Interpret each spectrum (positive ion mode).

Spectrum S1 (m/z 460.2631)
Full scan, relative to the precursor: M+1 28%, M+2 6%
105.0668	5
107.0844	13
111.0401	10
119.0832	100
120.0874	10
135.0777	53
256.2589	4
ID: Ion formula C26H38NO6+; adduct and structure open. This scan alone may not settle the call. Much of the strong signal is not assigned to this ion. tR 12.3 min. Collision energy 34.

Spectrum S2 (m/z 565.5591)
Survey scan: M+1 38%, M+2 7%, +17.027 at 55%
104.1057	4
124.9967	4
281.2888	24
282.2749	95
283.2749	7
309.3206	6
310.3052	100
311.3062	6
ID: Ion formula C36H73N2O2+; adduct and structure open. This scan alone may not settle the call. Much of the strong signal is not assigned to this ion. tR 12.4 min. Collision energy 43.

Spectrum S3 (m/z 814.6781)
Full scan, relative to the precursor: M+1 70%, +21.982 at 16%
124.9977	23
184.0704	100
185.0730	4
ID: Tentative composition C47H94N2O6P+. What was isolated is the M+1 isotope of that ion. tR 12.4 min. Collision energy 63.

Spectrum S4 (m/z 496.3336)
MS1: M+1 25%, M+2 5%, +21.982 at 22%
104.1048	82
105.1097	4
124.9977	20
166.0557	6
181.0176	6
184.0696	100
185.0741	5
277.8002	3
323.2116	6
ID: Ion formula C24H51NO7P+; adduct and structure open. This scan alone may not settle the call. Much of the strong signal is not assigned to this ion. tR 12.4 min. Collision energy 37.

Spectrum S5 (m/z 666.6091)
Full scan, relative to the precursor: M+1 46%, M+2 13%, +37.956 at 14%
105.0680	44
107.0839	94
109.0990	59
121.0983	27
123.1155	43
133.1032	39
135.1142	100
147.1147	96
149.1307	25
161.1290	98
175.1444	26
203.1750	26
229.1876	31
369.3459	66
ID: Ion formula C45H80NO2+; adduct and structure open. This scan alone may not settle the call. Much of the strong signal is not assigned to this ion. tR 12.4 min. Collision energy 51.

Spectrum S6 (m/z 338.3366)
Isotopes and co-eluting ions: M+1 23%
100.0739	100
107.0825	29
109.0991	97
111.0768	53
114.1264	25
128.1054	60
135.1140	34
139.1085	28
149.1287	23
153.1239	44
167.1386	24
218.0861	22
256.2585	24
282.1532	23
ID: By mass alone: 114.1264 C7H16N+. tR 12.4 min. Collision energy 24.6.

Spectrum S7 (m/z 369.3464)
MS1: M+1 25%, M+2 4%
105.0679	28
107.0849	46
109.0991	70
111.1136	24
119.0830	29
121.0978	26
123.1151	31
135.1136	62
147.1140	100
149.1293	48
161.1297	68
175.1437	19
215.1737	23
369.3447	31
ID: Ion formula C27H45+; adduct and structure open. This scan alone may not settle the call. Much of the strong signal is not assigned to this ion. tR 12.5 min. Collision energy 27.

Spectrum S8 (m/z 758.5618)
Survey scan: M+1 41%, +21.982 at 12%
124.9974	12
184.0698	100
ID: Ion formula C42H81NO8P+; adduct and structure open. This scan alone may not settle the call. tR 12.5 min. Collision energy 58.

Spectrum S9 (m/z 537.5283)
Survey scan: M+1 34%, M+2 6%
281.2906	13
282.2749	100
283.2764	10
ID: Ion formula C34H69N2O2+; adduct and structure open. This scan alone may not settle the call. Much of the strong signal is not assigned to this ion. tR 12.5 min. Collision energy 41.

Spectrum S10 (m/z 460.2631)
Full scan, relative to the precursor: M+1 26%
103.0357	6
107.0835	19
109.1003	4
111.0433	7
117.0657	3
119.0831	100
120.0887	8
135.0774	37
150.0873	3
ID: Tentative composition C26H38NO6+. This scan alone may not settle the call. Much of the strong signal is not assigned to this ion. tR 12.5 min. Collision energy 34.

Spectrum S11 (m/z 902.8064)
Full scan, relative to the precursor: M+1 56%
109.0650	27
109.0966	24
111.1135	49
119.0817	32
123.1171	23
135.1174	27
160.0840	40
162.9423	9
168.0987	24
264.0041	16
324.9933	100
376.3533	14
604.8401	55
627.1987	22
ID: Ion formula C57H108NO6+; adduct and structure open. This scan alone may not settle the call. Much of the strong signal is not assigned to this ion. tR 12.5 min. Collision energy 70.

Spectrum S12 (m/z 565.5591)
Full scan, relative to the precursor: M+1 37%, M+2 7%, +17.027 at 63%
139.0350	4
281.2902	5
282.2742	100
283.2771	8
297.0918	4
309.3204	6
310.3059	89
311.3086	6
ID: Ion formula C36H73N2O2+; adduct and structure open. This scan alone may not settle the call. Much of the strong signal is not assigned to this ion. tR 12.5 min. Collision energy 43.

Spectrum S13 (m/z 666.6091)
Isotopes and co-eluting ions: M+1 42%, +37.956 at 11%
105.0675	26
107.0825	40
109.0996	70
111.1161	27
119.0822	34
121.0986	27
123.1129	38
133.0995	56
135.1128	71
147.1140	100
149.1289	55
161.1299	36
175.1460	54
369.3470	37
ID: Ion formula C45H80NO2+; adduct and structure open. This scan alone may not settle the call. Much of the strong signal is not assigned to this ion. tR 12.5 min. Collision energy 51.

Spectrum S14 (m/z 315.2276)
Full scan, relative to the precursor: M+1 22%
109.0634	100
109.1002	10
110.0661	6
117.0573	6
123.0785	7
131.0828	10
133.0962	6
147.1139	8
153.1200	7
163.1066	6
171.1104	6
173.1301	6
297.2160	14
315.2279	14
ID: Losses from the precursor: H2O to 297.2160. Tentatively progesterone, CC(=O)C1CCC2C3CCC4=CC(=O)CCC4(C)C3CCC12C or a related isomer (C21H30O2, [M+H]+). Class: Steroids and steroid derivatives. This scan alone may not settle the call. tR 12.5 min. Collision energy 23.
Possible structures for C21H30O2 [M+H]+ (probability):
  progesterone, CC(=O)C1CCC2C3CCC4=CC(=O)CCC4(C)C3CCC12C (0.47)
  CC(=O)C1CCC2C1CCC1(C)C2CCC2=CC(=O)CCC21C (0.14)
  C=C1CCC(O)CC1=CC=C1CCCC2(C)C(C(C)=O)CCC12 (0.09)
  CC(C)C12CCC3C(CCC4=CC(=O)CCC43C)C1CCC2=O (0.05)
  CC(=O)C1CCC2C3CCC4=CCC(=O)CC4(C)C3CCC12C (0.03)
  not listed (0.22)

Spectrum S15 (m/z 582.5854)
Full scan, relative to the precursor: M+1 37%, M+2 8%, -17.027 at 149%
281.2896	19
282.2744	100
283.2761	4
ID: Ion formula C36H76N3O2+; adduct and structure open. Another ion of the same compound would help confirm this. Much of the strong signal is not assigned to this ion. tR 12.6 min. Collision energy 44.

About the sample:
Organism: Homo sapiens
Instrument: Agilent 6550 QTOF
Material: follicular fluid
Method: RPLC positive mode
Clinical group: unexplained infertility
Sample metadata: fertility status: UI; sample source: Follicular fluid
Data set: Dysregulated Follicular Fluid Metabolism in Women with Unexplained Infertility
